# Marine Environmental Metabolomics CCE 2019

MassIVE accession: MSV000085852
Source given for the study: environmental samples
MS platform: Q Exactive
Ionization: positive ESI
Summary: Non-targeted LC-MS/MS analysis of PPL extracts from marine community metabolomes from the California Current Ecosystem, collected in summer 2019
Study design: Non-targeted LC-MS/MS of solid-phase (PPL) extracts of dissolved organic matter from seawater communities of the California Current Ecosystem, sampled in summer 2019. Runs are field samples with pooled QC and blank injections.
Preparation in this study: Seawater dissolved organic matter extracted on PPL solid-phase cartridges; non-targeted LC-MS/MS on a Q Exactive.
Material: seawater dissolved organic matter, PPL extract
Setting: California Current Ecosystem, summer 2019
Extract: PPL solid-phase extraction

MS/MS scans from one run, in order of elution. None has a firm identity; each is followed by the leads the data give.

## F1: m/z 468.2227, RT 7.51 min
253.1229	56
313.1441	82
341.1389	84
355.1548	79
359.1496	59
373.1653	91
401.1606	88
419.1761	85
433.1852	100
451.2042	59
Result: Ion C23H34NO9+, likely [M+NH4]+ of C23H30O9; structure open.

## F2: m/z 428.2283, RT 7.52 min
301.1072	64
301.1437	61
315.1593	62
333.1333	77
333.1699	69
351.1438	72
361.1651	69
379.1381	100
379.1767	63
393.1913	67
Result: Ion C21H34NO8+, likely [M+NH4]+ of C21H30O8; structure open. (p = 0.99).
Peak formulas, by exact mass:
  393.1913 = C21H29O7+ (H2O + NH3 lost)
  379.1767 = C20H27O7+ (CH7NO lost)
  361.1651 = C20H25O6+ (CH9NO2 lost)
  351.1438 = C18H23O7+ (C3H11NO lost)
  333.1699 = C19H25O5+ (C2H9NO3 lost)
  333.1333 = C18H21O6+ (C3H13NO2 lost)
  315.1593 = C19H23O4+ (C2H11NO4 lost)
  301.1437 = C18H21O4+ (C3H13NO4 lost)

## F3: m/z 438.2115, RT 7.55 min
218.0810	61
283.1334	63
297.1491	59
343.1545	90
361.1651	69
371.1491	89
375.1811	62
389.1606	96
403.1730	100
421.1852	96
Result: Ion formula C22H32NO8+; adduct and structure open. (p = 1.00).
Peak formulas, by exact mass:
  389.1606 = C21H25O7+ (CH7NO lost)
  375.1811 = C21H27O6+ (CH5NO2 lost)
  371.1491 = C21H23O6+ (CH9NO2 lost)
  361.1651 = C20H25O6+ (C2H7NO2 lost)
  343.1545 = C20H23O5+ (C2H9NO3 lost)
  297.1491 = C19H21O3+ (C3H11NO5 lost)
  218.0810 = C12H12NO3+

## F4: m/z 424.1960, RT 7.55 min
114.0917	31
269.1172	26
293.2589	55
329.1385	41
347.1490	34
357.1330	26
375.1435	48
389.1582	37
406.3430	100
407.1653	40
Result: Ion formula probably C21H30NO8+.

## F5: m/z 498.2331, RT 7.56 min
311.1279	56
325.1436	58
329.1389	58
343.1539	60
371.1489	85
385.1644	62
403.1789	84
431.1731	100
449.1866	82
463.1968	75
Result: Ion formula probably C24H36NO10+.

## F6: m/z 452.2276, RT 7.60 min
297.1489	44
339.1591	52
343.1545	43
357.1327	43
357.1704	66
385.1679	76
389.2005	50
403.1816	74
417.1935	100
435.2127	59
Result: Ion formula C23H34NO8+; adduct and structure open. This ion alone may not settle the call.

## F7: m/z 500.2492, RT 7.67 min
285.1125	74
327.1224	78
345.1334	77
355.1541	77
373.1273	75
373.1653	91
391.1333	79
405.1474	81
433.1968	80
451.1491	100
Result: Ion formula probably C24H38NO10+. This ion alone may not settle the call. Much of the strong signal is not assigned to this ion.

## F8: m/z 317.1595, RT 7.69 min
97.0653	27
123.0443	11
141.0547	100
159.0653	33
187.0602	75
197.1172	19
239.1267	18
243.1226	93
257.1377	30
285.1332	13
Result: Ion C15H25O7+, likely [M+H]+ of C15H24O7; structure open. (p = 0.90).
Peak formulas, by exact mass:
  243.1226 = C12H19O5+ (C3H6O2 lost)
  197.1172 = C11H17O3+ (C4H8O4 lost)
  187.0602 = C8H11O5+ (C7H14O2 lost)
  159.0653 = C7H11O4+ (C8H14O3 lost)
  141.0547 = C7H9O3+ (C8H16O4 lost)
  123.0443 = C7H7O2+ (C8H18O5 lost)
  97.0653 = C6H9O+
